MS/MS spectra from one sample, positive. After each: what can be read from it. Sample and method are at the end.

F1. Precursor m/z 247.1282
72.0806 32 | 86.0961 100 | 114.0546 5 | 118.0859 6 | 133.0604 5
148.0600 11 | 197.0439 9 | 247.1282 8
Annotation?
Tentatively Val-Glu, CC(C)C(N)C(=O)NC(CCC(=O)O)C(=O)O or a related isomer (C10H18N2O5, [M+H]+). Elutes at 21 s.
Possible structures for C10H18N2O5 [M+H]+ (probability): Val-Glu, CC(C)C(N)C(=O)NC(CCC(=O)O)C(=O)O 0.68; other 0.32
Peaks: 72.0806 = C4H10N+; 86.0961 = C5H12N+; 114.0546 = C5H8NO2+; 118.0859 = C5H12NO2+; 133.0604 = C4H9N2O3+; 148.0600 = C5H10NO4+; 247.1282 = C10H19N2O5+ (precursor)

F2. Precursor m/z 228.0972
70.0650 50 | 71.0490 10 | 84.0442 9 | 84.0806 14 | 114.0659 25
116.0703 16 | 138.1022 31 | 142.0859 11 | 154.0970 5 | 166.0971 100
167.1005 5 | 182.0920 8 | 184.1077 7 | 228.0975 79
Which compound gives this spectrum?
Ion C9H14N3O4+, likely [M+H]+ of C9H13N3O4; structure open. Elutes at 21 s.
Peaks: 70.0650 = C4H8N+; 71.0490 = C4H7O+; 84.0442 = C4H6NO+; 84.0806 = C5H10N+; 114.0659 = C4H8N3O+; 116.0703 = C5H10NO2+; 138.1022 = C7H12N3+; 142.0859 = C7H12NO2+; 154.0970 = C7H12N3O+; 166.0971 = C8H12N3O+; 182.0920 = C8H12N3O2+; 184.1077 = C8H14N3O2+; 228.0975 = C9H14N3O4+ (precursor)

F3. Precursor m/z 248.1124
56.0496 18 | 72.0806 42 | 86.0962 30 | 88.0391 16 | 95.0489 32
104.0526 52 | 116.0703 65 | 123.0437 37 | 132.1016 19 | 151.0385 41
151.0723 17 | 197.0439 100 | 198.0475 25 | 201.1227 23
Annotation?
Ion C10H18NO6+, likely [M+H]+ of C10H17NO6; structure open. This scan alone may not settle the call. Elutes at 33 s.
Possible structures for C10H17NO6 [M+H]+ (probability): Linamarin, CC(C)(C#N)OC1OC(CO)C(O)C(O)C1O 0.30; other 0.70
Peaks: 56.0496 = C3H6N+; 72.0806 = C4H10N+; 86.0962 = C5H12N+; 88.0391 = C3H6NO2+; 95.0489 = C6H7O+; 116.0703 = C5H10NO2+; 123.0437 = C7H7O2+; 132.1016 = C6H14NO2+; 151.0385 = C8H7O3+

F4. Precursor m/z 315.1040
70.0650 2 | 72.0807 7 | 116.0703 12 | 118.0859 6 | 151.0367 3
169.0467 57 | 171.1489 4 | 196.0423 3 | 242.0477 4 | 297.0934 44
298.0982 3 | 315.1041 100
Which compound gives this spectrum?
The ion is C12H20NaO8+. This scan alone may not settle the call. Elutes at 50 s.
Peaks: 151.0367 = C6H8NaO3+; 169.0467 = C6H10NaO4+; 297.0934 = C12H18NaO7+; 315.1041 = C12H20NaO8+ (precursor)

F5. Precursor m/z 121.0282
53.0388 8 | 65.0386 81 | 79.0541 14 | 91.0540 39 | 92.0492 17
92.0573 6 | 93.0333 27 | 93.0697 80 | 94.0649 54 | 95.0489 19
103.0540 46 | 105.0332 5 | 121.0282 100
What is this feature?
The ion is C7H5O2+. Elutes at 72 s.

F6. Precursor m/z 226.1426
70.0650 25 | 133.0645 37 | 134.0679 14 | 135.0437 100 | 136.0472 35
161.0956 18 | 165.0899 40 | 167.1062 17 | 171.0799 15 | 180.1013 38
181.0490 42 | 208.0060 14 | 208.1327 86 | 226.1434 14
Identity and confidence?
The ion is C12H20NO3+. Elutes at 140 s.
Peaks: 70.0650 = C4H8N+; 133.0645 = C9H9O+; 161.0956 = C11H13O+; 165.0899 = C10H13O2+; 167.1062 = C10H15O2+; 180.1013 = C10H14NO2+; 208.1327 = C12H18NO2+; 226.1434 = C12H20NO3+ (precursor)

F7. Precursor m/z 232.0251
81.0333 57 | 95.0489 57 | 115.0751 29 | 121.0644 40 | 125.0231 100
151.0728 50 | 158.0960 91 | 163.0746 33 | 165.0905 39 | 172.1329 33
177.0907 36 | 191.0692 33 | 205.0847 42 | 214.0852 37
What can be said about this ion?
Small ions: 95.0489 C6H7O+. No confident formula. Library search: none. Elutes at 143 s.

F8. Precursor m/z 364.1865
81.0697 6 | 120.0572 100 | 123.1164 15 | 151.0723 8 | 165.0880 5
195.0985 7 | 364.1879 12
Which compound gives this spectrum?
Ion C17H31ClNO5+, likely [M+H]+ of C17H30ClNO5; structure open. Elutes at 144 s.
Possible structures for C17H30ClNO5 [M+H]+ (probability): CC1(C)CC(OC(=O)CCC(=O)OCCO)CC(C)(C)N1CCCl (in silico) 0.18; other 0.82
Peaks: 81.0697 = C6H9+; 120.0572 = C5H11ClN+; 123.1164 = C9H15+; 364.1879 = C17H31ClNO5+ (precursor)

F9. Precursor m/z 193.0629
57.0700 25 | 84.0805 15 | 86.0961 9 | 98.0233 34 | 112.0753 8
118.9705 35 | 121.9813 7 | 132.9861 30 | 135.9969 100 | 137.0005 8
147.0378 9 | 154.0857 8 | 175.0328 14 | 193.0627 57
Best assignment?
Small ions: 112.0753 C6H10NO+, 86.0961 C5H12N+, 84.0805 C5H10N+, 57.0700 C4H9+. Possible markers: 84.0805 (lysine or pipecolate immonium). No confident formula. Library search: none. Elutes at 180 s.

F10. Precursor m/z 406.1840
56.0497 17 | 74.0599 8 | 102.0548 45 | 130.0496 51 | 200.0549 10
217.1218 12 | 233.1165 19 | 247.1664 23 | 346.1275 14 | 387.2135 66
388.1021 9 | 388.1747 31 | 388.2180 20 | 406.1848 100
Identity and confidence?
Ion C21H28NO7+, likely [M+H]+ of C21H27NO7; structure open. Elutes at 214 s.
Peaks: 56.0497 = C3H6N+; 74.0599 = C3H8NO+; 102.0548 = C4H8NO2+; 130.0496 = C5H8NO3+; 200.0549 = C8H10NO5+; 217.1218 = C14H17O2+; 233.1165 = C14H17O3+; 346.1275 = C18H20NO6+; 388.1747 = C21H26NO6+; 406.1848 = C21H28NO7+ (precursor)

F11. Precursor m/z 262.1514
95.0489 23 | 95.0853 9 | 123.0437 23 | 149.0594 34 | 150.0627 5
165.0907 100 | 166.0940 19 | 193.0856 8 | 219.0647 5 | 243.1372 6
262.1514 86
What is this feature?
Small ions: 123.0437 C7H7O2+, 95.0853 C7H11+, 95.0489 C6H7O+. No confident formula. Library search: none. Elutes at 222 s.

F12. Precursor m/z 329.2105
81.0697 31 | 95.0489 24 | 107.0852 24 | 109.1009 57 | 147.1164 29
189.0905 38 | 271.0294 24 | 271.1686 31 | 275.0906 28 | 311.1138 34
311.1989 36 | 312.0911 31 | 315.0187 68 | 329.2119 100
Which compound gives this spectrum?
The ion is C21H29O3+. Elutes at 225 s.
Peaks: 81.0697 = C6H9+; 95.0489 = C6H7O+; 107.0852 = C8H11+; 109.1009 = C8H13+; 147.1164 = C11H15+; 189.0905 = C12H13O2+; 271.1686 = C18H23O2+; 311.1989 = C21H27O2+; 329.2119 = C21H29O3+ (precursor)

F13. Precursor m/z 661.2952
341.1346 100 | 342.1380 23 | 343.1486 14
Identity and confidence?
Formula candidates: C36H46NaO10+ 0.31. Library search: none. Elutes at 234 s.

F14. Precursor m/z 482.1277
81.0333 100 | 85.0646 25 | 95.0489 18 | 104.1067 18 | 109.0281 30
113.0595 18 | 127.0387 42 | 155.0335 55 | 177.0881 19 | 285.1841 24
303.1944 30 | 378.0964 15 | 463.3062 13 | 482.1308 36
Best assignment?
Ion formula probably C21H24NO12+. Elutes at 270 s.
Possible structures for C21H20O12 [M+NH4]+ (probability): O=C(OC1CC(O)(C(=O)O)CC(OC(=O)c2ccc(O)c(O)c2)C1O)c1ccc(O)c(O)c1 0.09; O=C(OC1CC(O)(C(=O)O)CC(O)C1OC(=O)c1ccc(O)c(O)c1)c1ccc(O)c(O)c1 0.06; other 0.85
Peaks: 81.0333 = C5H5O+; 85.0646 = C5H9O+; 95.0489 = C6H7O+; 109.0281 = C6H5O2+; 113.0595 = C6H9O2+; 127.0387 = C6H7O3+; 155.0335 = C7H7O4+; 482.1308 = C21H24NO12+ (precursor)

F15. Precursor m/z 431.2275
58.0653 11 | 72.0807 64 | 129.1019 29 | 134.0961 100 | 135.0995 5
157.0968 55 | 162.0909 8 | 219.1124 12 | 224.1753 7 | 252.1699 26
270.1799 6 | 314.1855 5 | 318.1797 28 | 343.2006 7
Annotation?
Ion formula probably C22H31N4O5+. Elutes at 294 s.
Peaks: 58.0653 = C3H8N+; 72.0807 = C4H10N+; 129.1019 = C6H13N2O+; 134.0961 = C9H12N+; 157.0968 = C7H13N2O2+; 162.0909 = C10H12NO+; 219.1124 = C12H15N2O2+; 224.1753 = C12H22N3O+; 252.1699 = C13H22N3O2+; 270.1799 = C13H24N3O3+; 314.1855 = C18H24N3O2+; 318.1797 = C17H24N3O3+; 343.2006 = C20H27N2O3+

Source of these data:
Instrument: Q Exactive
Sample: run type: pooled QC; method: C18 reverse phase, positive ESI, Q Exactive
Project: Chemical and Genetic Fungal Diversity
